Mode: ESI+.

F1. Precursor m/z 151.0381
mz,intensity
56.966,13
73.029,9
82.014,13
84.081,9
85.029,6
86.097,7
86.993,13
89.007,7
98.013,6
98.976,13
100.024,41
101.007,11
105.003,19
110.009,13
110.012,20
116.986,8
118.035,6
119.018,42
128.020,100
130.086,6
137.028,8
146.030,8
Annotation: Probably not a sample metabolite as such: magnesium adduct ion, MgC8H8Na+. Eluted at 0.6 min.

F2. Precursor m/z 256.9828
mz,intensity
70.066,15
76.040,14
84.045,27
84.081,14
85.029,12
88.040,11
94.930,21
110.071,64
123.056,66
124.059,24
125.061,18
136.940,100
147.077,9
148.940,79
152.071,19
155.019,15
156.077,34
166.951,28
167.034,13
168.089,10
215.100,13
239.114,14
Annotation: Likely inorganic or metal-containing ion. This scan alone may not settle the call. Eluted at 0.6 min.

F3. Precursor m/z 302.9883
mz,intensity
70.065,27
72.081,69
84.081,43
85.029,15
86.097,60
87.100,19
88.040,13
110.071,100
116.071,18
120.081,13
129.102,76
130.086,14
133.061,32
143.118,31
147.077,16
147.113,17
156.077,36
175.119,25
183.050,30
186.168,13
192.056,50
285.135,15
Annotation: Low-mass fragments fit 88.040 C3H6NO2+, 86.097 C5H12N+, 85.029 C4H5O2+, 84.081 C5H10N+, 72.081 C4H10N+, 70.065 C4H8N+. No formula scored well. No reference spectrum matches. Eluted at 0.6 min.

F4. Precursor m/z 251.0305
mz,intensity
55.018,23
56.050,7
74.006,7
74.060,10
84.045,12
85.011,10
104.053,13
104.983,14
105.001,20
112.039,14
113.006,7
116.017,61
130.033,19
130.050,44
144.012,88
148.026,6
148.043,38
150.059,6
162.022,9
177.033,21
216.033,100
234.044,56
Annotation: No formula scored well. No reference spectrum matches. Eluted at 0.6 min.

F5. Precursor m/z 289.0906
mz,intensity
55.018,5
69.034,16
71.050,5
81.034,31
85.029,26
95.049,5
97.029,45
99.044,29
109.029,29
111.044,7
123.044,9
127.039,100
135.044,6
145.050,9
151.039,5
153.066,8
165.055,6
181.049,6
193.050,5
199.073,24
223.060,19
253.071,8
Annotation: Low-mass fragments fit 153.066 C7H9N2O2+, 145.050 C6H9O4+, 127.039 C6H7O3+, 123.044 C7H7O2+, 111.044 C6H7O2+, 109.029 C6H5O2+, 99.044 C5H7O2+, 97.029 C5H5O2+, 85.029 C4H5O2+, 81.034 C5H5O+, 71.050 C4H7O+, 69.034 C4H5O+. Formula candidates: C10H18NaO8+, score 0.12. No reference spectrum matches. Eluted at 0.7 min.

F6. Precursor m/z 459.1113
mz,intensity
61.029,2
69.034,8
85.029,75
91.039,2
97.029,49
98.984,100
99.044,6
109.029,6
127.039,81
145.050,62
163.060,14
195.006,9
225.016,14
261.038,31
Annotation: Ion formula probably C12H28O16P+. This ion alone may not settle the call. Eluted at 0.7 min.
Assigned peaks: 69.034: C4H5O+; 85.029: C4H5O2+; 97.029: C5H5O2+; 98.984: H4O4P+; 99.044: C5H7O2+; 109.029: C6H5O2+; 127.039: C6H7O3+; 145.050: C6H9O4+; 163.060: C6H11O5+; 195.006: C5H8O6P+; 225.016: C6H10O7P+; 261.038: C6H14O9P+

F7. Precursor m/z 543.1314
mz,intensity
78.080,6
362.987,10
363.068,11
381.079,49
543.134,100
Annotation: Ion formula probably C21H28NaO15+. This scan alone may not settle the call. Eluted at 0.8 min.

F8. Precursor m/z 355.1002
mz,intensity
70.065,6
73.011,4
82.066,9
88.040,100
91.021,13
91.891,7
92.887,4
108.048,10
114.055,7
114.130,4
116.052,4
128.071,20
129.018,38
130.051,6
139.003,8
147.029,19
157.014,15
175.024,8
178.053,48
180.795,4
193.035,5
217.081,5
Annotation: Low-mass fragments fit 157.014 C6H5O5+, 147.029 C5H7O5+, 130.051 C5H8NO3+, 129.018 C5H5O4+, 128.071 C6H10NO2+, 114.055 C5H8NO2+, 88.040 C3H6NO2+, 82.066 C5H8N+, 70.065 C4H8N+. Formula candidates: C12H23N2O6S2+, score 0.36. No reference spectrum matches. Eluted at 0.8 min.

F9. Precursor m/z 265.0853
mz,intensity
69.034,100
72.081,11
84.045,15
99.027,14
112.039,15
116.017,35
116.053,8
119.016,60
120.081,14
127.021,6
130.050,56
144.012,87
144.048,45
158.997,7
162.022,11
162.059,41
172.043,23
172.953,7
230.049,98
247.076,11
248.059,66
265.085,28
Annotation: [M+H]+ of C9H16N2O5S; probably CC(CSCC(N)C(=O)NCC(=O)O)C(=O)O or a near isomer. Class: Carboxylic acids and derivatives. Eluted at 1.2 min.
Ranked candidates for C9H16N2O5S [M+H]+: 77% CC(CSCC(N)C(=O)NCC(=O)O)C(=O)O; 23% something else
Assigned peaks: 69.034: C4H5O+; 72.081: C4H10N+; 84.045: C4H6NO+; 99.027: C5H7S+; 112.039: C5H6NO2+; 116.017: C4H6NOS+; 116.053: C5H10NS+; 119.016: C4H7O2S+; 120.081: C8H10N+; 127.021: C6H7OS+; 130.050: C5H8NO3+; 144.012: C5H6NO2S+; 144.048: C6H10NOS+; 162.022: C5H8NO3S+; 162.059: C6H12NO2S+; 172.043: C7H10NO2S+ (C2H7NO3 lost); 230.049: C9H12NO4S+ (H2O + NH3 lost); 247.076: C9H15N2O4S+ (H2O lost); 248.059: C9H14NO5S+ (NH3 lost); 265.085: C9H17N2O5S+ precursor

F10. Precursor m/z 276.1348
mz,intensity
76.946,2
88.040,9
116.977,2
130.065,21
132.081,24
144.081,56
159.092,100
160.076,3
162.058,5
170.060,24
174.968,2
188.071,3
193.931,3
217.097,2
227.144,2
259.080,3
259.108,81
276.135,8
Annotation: [M+H]+ of C14H17N3O3; probably tryptophylalanine, CC(NC(=O)C(N)Cc1c[nH]c2ccccc12)C(=O)O or a near isomer. Eluted at 1.5 min.
Ranked candidates for C14H17N3O3 [M+H]+: 75% tryptophylalanine, CC(NC(=O)C(N)Cc1c[nH]c2ccccc12)C(=O)O; 25% something else
Assigned peaks: 88.040: C3H6NO2+; 130.065: C9H8N+; 132.081: C9H10N+; 144.081: C10H10N+; 159.092: C10H11N2+; 170.060: C11H8NO+; 259.108: C14H15N2O3+ (NH3 lost); 276.135: C14H18N3O3+ precursor

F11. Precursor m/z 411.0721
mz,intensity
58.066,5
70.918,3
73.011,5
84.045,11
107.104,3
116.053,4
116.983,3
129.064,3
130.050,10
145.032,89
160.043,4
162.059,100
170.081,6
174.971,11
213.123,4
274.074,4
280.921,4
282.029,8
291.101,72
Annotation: Low-mass fragments fit 130.050 C5H8NO3+, 84.045 C4H6NO+. No formula scored well. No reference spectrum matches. Eluted at 1.5 min.

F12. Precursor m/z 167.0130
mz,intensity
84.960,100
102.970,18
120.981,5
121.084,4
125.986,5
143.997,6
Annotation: Probably not a sample metabolite as such: calcium adduct ion, CaC5H7N2O2+. Eluted at 2.6 min.

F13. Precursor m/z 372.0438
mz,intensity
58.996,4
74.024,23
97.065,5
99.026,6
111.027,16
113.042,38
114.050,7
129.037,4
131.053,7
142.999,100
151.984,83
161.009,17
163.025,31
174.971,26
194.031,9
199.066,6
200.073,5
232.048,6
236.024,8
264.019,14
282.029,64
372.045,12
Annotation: Low-mass fragments fit 97.065 C6H9O+, 74.024 C2H4NO2+. No formula scored well. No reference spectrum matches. Eluted at 3.4 min.

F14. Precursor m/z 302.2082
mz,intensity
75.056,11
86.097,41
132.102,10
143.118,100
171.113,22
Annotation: [M+H]+ of C14H27N3O4; a weak lead is Gly-Leu-Ile, CCC(C)C(NC(=O)C(CC(C)C)NC(=O)CN)C(=O)O or something close to it. Eluted at 3.7 min.
Ranked candidates for C14H27N3O4 [M+H]+: 17% Gly-Ile-Ile, CCC(C)C(NC(=O)C(NC(=O)CN)C(C)CC)C(=O)O; 5% Gly-Leu-Ile, CCC(C)C(NC(=O)C(CC(C)C)NC(=O)CN)C(=O)O; 4% Gly-Ile-Leu, CCC(C)C(NC(=O)CN)C(=O)NC(CC(C)C)C(=O)O; 74% something else
Assigned peaks: 75.056: C2H7N2O+; 86.097: C5H12N+; 132.102: C6H14NO2+; 143.118: C7H15N2O+; 171.113: C8H15N2O2+

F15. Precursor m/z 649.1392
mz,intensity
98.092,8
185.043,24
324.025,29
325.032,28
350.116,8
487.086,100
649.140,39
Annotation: [M+Na]+ of C27H30O17; probably Quercetin-3,4'-O-di-beta-glucoside, O=c1c(OC2OC(CO)C(O)C(O)C2O)c(-c2ccc(OC3OC(CO)C(O)C(O)C3O)c(O)c2)oc2cc(O)cc(O)c12 or a near isomer. Class: Flavonoids. Eluted at 5.0 min.
Ranked candidates for C27H30O17 [M+Na]+: 10% q-Gal-glu, O=c1c(OC2OC(CO)C(O)C(O)C2O)c(-c2ccc(O)c(O)c2)oc2cc(OC3OC(CO)C(O)C(O)C3O)cc(O)c12; 4% Quercetin 7,4'-diglucoside, O=c1c(O)c(-c2ccc(OC3OC(CO)C(O)C(O)C3O)c(O)c2)oc2cc(OC3OC(CO)C(O)C(O)C3O)cc(O)c12; 4% Linocinamarin, O=c1c(OC2OC(CO)C(O)C(O)C2O)c(-c2ccc(O)cc2)oc2c(OC3OC(CO)C(O)C(O)C3O)c(O)cc(O)c12; 3% Quercetin-3,4'-O-di-beta-glucoside, O=c1c(OC2OC(CO)C(O)C(O)C2O)c(-c2ccc(OC3OC(CO)C(O)C(O)C3O)c(O)c2)oc2cc(O)cc(O)c12; 79% something else
Assigned peaks: 185.043: C6H10NaO5+; 324.025: C15H9NaO7+•; 325.032: C15H10NaO7+; 487.086: C21H20NaO12+; 649.140: C27H30NaO17+ precursor

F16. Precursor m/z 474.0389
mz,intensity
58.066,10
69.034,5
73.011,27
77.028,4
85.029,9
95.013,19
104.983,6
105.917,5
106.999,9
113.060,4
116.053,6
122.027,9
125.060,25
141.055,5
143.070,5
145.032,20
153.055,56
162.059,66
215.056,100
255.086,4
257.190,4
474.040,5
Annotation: Low-mass fragments fit 153.055 C8H9O3+, 125.060 C7H9O2+, 95.013 C5H3O2+, 85.029 C4H5O2+. No formula scored well. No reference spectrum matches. Eluted at 5.6 min.

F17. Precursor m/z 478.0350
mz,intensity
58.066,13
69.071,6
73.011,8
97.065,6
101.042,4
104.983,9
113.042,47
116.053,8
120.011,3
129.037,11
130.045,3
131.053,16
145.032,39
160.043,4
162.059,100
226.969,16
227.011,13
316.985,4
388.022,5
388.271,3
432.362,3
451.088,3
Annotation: Low-mass fragments fit 97.065 C6H9O+, 58.066 C3H8N+. No formula scored well. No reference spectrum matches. Eluted at 6.0 min.

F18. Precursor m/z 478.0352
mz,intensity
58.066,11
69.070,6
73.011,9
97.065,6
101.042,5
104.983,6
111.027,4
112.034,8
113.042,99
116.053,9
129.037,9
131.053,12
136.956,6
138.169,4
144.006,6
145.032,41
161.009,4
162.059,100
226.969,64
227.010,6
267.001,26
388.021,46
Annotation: Low-mass fragments fit 97.065 C6H9O+, 69.070 C5H9+. No formula scored well. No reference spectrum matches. Eluted at 6.6 min.

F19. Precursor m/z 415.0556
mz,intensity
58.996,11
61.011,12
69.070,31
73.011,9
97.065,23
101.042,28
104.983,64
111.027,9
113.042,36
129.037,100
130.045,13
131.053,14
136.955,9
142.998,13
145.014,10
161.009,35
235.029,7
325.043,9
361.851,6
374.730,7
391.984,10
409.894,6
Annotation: Low-mass fragments fit 97.065 C6H9O+, 69.070 C5H9+. Formula candidates: C17H20ClN2O4S2+, score 0.10. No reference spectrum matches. Eluted at 7.3 min.

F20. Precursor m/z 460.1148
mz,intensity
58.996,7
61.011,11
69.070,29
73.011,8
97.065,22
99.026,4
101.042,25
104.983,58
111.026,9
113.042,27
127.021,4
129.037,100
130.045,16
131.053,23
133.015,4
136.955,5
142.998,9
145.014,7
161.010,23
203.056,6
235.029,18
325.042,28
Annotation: Low-mass fragments fit 97.065 C6H9O+, 69.070 C5H9+. No formula scored well. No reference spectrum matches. Eluted at 7.4 min.

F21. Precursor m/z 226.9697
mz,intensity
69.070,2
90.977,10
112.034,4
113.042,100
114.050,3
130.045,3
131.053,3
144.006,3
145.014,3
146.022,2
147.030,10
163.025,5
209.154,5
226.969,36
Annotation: Formula candidates: C7H9Cl2O2S+, score 0.09. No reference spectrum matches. Eluted at 7.7 min.

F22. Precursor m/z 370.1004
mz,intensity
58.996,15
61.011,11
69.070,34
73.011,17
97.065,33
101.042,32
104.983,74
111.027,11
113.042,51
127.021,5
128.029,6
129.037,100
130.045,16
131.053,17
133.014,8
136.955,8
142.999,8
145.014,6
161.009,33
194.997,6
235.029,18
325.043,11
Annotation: Precursor loses C2H7N to 325.043. Low-mass fragments fit 97.065 C6H9O+, 69.070 C5H9+. No formula scored well. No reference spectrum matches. Eluted at 8.2 min.

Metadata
Acquired on: Q Exactive
Material: Onions
Method: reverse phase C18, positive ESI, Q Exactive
Extract: methanol-water 1:1
Data set: Burger ingredients common human diet
